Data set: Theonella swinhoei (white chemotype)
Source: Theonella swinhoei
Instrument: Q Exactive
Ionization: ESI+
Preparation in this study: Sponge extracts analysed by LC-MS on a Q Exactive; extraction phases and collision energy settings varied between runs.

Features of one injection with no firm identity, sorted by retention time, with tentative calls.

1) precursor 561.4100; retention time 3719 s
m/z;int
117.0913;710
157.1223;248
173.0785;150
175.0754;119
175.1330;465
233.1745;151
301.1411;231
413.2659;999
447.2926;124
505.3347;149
Fragments with one fitting formula: 117.0913 C6H13O2+.

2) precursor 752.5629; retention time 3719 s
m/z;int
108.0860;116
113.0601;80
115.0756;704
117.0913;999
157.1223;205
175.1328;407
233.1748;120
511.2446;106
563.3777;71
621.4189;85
Fragments with one fitting formula: 117.0913 C6H13O2+, 115.0756 C6H11O2+, 113.0601 C6H9O2+.

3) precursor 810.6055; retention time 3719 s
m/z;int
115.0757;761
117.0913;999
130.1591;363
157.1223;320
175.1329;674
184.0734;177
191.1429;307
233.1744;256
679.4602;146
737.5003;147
Fragments with one fitting formula: 130.1591 C8H20N+, 117.0913 C6H13O2+, 115.0757 C6H11O2+.

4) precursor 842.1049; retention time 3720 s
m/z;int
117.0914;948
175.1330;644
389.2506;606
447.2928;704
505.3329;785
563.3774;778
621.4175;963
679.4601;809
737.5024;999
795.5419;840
Fragments with one fitting formula: 117.0914 C6H13O2+.

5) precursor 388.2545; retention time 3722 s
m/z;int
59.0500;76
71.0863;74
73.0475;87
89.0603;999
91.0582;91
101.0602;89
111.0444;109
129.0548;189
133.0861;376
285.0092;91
Fragments with one fitting formula: 111.0444 C6H7O2+, 101.0602 C5H9O2+, 89.0603 C4H9O2+, 71.0863 C5H11+, 59.0500 C3H7O+. Commonly read as 89.0603 (polyethylene glycol unit), though other structures fit.

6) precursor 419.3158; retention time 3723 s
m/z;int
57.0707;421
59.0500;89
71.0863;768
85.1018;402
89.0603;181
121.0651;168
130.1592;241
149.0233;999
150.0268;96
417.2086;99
Fragments with one fitting formula: 130.1592 C8H20N+, 121.0651 C8H9O+, 89.0603 C4H9O2+, 85.1018 C6H13+, 71.0863 C5H11+, 59.0500 C3H7O+, 57.0707 C4H9+. Commonly read as 89.0603 (polyethylene glycol unit), though other structures fit.

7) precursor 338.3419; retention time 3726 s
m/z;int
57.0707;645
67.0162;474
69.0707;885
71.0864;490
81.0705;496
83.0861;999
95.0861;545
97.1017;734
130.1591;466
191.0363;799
Fragments with one fitting formula: 130.1591 C8H20N+, 97.1017 C7H13+, 95.0861 C7H11+, 83.0861 C6H11+, 81.0705 C6H9+, 71.0864 C5H11+, 69.0707 C5H9+, 57.0707 C4H9+.

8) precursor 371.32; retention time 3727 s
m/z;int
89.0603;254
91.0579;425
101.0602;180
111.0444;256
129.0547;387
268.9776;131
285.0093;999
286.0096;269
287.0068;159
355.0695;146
Reads as siloxane background ion.

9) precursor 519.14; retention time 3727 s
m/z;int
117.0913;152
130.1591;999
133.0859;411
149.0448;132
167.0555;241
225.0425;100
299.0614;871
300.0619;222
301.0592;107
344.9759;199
Fragments with one fitting formula: 130.1591 C8H20N+, 117.0913 C6H13O2+.

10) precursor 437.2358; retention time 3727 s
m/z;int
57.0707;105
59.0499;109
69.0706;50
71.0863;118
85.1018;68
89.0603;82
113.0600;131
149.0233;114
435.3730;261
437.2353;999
Fragments with one fitting formula: 113.0600 C6H9O2+, 89.0603 C4H9O2+, 85.1018 C6H13+, 71.0863 C5H11+, 69.0706 C5H9+, 59.0499 C3H7O+, 57.0707 C4H9+. Commonly read as 89.0603 (polyethylene glycol unit), though other structures fit.

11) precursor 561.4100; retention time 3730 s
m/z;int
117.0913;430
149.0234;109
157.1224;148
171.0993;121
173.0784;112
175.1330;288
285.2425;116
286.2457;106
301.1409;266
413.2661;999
Fragments with one fitting formula: 117.0913 C6H13O2+.

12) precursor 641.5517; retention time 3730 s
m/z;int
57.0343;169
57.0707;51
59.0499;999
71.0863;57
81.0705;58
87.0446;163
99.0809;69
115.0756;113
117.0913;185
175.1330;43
Fragments with one fitting formula: 117.0913 C6H13O2+, 115.0756 C6H11O2+, 99.0809 C6H11O+, 87.0446 C4H7O2+, 81.0705 C6H9+, 71.0863 C5H11+, 59.0499 C3H7O+, 57.0707 C4H9+, 57.0343 C3H5O+.

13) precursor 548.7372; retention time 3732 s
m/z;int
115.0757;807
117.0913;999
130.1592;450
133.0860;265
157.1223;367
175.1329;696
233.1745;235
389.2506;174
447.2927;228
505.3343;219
Fragments with one fitting formula: 130.1592 C8H20N+, 117.0913 C6H13O2+, 115.0757 C6H11O2+.

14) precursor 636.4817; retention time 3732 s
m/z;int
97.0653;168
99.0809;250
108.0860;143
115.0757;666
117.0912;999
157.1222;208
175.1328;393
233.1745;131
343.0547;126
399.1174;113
Fragments with one fitting formula: 115.0757 C6H11O2+, 99.0809 C6H11O+, 97.0653 C6H9O+.

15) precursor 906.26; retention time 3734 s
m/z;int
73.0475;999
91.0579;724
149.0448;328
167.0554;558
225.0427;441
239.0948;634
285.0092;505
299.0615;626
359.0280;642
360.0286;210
Reads as siloxane background ion.

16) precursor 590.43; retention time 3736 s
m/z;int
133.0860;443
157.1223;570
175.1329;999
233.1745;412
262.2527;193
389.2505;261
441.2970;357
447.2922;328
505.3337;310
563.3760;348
No confident match or formula.

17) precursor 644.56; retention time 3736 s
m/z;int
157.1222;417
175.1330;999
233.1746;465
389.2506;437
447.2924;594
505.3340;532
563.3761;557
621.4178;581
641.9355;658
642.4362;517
No confident match or formula.

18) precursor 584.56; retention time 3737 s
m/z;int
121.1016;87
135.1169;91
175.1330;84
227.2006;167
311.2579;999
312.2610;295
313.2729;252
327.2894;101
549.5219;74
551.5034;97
Fragments with one fitting formula: 135.1169 C10H15+, 121.1016 C9H13+.

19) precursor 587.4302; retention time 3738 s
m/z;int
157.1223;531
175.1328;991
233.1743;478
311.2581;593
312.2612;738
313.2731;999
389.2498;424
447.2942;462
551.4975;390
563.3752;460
Unassigned.

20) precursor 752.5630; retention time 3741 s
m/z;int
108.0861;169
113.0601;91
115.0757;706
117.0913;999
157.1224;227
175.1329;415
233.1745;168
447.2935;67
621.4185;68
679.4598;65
Fragments with one fitting formula: 117.0913 C6H13O2+, 115.0757 C6H11O2+, 113.0601 C6H9O2+.

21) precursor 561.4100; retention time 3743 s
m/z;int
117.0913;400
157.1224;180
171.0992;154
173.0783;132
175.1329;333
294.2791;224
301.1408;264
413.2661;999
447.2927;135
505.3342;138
Fragments with one fitting formula: 117.0913 C6H13O2+.

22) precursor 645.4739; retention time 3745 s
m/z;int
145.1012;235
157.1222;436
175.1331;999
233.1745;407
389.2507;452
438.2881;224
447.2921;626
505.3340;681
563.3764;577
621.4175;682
Fragments with one fitting formula: 145.1012 C11H13+.

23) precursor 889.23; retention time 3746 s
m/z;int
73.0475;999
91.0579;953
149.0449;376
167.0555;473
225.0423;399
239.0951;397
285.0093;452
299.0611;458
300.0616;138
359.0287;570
Reads as siloxane background ion.

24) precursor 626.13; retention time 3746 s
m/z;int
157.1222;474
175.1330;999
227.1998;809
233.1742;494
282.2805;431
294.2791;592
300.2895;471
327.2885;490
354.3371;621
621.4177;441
Unassigned.

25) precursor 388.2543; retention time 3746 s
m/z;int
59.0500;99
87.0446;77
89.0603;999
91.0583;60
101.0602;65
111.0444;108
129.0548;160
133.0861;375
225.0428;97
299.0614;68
Fragments with one fitting formula: 111.0444 C6H7O2+, 101.0602 C5H9O2+, 89.0603 C4H9O2+, 87.0446 C4H7O2+, 59.0500 C3H7O+. Commonly read as 89.0603 (polyethylene glycol unit), though other structures fit.

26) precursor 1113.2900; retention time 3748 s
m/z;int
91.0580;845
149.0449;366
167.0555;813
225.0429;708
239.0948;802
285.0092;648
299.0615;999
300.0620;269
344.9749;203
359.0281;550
Reads as siloxane background ion.

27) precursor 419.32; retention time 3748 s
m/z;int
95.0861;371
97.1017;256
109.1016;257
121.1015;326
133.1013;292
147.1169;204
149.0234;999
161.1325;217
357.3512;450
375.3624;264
Fragments with one fitting formula: 161.1325 C12H17+, 147.1169 C11H15+, 121.1015 C9H13+, 109.1016 C8H13+, 97.1017 C7H13+, 95.0861 C7H11+.

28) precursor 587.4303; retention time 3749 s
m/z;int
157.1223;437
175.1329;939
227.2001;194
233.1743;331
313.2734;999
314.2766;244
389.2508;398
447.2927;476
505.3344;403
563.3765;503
Not annotated.

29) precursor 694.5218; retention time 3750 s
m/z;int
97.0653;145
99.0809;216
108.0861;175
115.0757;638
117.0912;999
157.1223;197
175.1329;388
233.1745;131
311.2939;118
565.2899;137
Fragments with one fitting formula: 117.0912 C6H13O2+, 115.0757 C6H11O2+, 99.0809 C6H11O+, 97.0653 C6H9O+.

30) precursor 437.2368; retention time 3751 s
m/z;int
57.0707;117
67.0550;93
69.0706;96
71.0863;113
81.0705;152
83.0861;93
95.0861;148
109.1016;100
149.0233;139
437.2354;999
Fragments with one fitting formula: 109.1016 C8H13+, 95.0861 C7H11+, 83.0861 C6H11+, 81.0705 C6H9+, 71.0863 C5H11+, 69.0706 C5H9+, 67.0550 C5H7+, 57.0707 C4H9+.

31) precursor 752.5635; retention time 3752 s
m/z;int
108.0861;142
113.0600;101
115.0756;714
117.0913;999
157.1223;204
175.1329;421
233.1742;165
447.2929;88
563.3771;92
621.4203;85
Fragments with one fitting formula: 117.0913 C6H13O2+, 115.0756 C6H11O2+, 113.0600 C6H9O2+.

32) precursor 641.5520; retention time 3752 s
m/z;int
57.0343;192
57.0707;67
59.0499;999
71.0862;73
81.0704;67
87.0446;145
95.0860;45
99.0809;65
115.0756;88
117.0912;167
Fragments with one fitting formula: 117.0912 C6H13O2+, 115.0756 C6H11O2+, 99.0809 C6H11O+, 87.0446 C4H7O2+, 81.0704 C6H9+, 71.0862 C5H11+, 59.0499 C3H7O+, 57.0707 C4H9+, 57.0343 C3H5O+.

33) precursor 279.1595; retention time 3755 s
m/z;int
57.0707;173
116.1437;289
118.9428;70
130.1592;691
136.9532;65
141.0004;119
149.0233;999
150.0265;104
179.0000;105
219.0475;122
Fragments with one fitting formula: 130.1592 C8H20N+, 116.1437 C7H18N+, 57.0707 C4H9+.

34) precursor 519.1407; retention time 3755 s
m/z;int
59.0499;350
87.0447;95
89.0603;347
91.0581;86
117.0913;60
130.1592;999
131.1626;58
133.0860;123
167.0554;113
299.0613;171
Fragments with one fitting formula: 130.1592 C8H20N+, 117.0913 C6H13O2+, 89.0603 C4H9O2+, 87.0447 C4H7O2+, 59.0499 C3H7O+. Commonly read as 89.0603 (polyethylene glycol unit), though other structures fit.
